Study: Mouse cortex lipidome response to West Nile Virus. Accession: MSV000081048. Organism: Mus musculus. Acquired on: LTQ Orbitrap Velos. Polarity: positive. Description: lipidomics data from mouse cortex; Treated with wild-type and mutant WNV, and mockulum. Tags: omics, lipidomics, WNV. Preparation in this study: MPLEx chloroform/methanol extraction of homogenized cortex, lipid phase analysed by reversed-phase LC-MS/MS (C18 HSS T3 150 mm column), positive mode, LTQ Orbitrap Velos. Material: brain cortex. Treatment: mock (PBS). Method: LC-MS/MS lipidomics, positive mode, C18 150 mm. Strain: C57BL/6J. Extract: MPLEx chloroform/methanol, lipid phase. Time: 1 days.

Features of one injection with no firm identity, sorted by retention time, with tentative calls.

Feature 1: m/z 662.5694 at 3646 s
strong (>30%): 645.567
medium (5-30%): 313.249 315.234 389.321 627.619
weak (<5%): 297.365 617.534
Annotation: Ion formula probably C41H76NO5+.
Annotated peaks: 645.567 C41H75NO4+•

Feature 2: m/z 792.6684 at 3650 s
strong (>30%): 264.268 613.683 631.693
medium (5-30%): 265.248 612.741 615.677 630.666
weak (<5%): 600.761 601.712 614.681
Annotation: Ion formula probably C48H90NO7+. Much of the strong signal is not assigned to this ion.

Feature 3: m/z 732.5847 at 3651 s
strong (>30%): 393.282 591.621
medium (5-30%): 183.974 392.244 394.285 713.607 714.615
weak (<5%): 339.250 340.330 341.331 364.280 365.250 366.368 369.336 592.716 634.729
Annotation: Ion formula probably C41H83NO7P+. A better scan would help confirm this.

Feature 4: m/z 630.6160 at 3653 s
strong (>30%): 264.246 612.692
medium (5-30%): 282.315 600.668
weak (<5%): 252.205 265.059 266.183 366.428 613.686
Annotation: Ion formula C42H80NO2+; adduct and structure open. A better scan would help confirm this. Much of the strong signal is not assigned to this ion.

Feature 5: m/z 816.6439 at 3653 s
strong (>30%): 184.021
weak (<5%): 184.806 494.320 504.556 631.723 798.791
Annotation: Ion formula probably C46H91NO8P+. A better scan would help confirm this.

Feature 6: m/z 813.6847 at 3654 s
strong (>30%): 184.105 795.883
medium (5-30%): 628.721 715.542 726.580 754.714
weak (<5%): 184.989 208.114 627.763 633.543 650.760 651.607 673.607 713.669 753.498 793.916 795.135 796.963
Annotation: Ion formula probably C47H94N2O6P+. A better scan would help confirm this. Much of the strong signal is not assigned to this ion.

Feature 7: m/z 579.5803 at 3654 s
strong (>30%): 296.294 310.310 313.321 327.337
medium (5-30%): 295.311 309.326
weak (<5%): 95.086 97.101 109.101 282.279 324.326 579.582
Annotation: [M+H]+ of C37H74N2O2; probably N-[2-(heptadecanoylamino)ethyl]octadecanamide, CCCCCCCCCCCCCCCCCC(=O)NCCNC(=O)CCCCCCCCCCCCCCCC or a near isomer. Likely class: Fatty Acyls.
Structure candidates for C37H74N2O2 [M+H]+, most likely first: N-[2-(heptadecanoylamino)ethyl]octadecanamide, CCCCCCCCCCCCCCCCCC(=O)NCCNC(=O)CCCCCCCCCCCCCCCC: 74% | not listed: 26%
Annotated peaks: 295.311 C19H39N2+ | 296.294 C19H38NO+ | 309.326 C20H41N2+ | 310.310 C20H40NO+ | 313.321 C19H41N2O+ | 327.337 C20H43N2O+ | 579.582 C37H75N2O2+ precursor

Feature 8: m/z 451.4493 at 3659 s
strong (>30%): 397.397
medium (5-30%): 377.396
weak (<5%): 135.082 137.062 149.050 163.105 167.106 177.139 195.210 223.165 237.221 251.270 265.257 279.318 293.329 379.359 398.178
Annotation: Ion formula probably C30H59O2+. This ion alone may not settle the call. Much of the strong signal is not assigned to this ion.

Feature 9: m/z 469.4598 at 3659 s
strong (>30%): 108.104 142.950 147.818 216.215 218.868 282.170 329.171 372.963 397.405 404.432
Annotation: Ion formula probably C30H61O3+. A better scan would help confirm this.

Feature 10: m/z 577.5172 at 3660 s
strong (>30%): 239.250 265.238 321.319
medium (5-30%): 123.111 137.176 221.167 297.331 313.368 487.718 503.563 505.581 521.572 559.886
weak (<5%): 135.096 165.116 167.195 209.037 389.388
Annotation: Ion formula C37H69O4+; adduct and structure open. A better scan would help confirm this.

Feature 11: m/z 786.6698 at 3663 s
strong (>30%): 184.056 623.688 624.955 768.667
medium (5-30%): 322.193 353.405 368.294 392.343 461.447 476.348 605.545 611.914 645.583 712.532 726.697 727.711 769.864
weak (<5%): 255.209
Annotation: Ion formula probably C46H90NO8+. What was isolated is the M+2 isotope of that ion.

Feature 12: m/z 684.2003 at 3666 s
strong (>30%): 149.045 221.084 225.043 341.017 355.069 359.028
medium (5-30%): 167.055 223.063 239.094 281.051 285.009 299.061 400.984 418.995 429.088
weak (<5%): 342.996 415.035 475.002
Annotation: Likely siloxane background ion.

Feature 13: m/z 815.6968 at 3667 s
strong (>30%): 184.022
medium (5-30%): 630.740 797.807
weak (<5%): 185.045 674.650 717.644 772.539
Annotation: Ion formula probably C47H96N2O6P+.

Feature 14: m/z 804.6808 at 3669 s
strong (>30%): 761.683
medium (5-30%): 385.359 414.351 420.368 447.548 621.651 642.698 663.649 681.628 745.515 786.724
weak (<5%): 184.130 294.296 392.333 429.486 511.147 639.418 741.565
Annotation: Ion formula probably C46H95NO7P+. A better scan would help confirm this.

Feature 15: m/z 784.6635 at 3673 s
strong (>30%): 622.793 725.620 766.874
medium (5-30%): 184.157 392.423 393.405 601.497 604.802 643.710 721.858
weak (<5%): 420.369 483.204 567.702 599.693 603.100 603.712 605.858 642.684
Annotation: Ion formula probably C46H90NO8+. Much of the strong signal is not assigned to this ion.
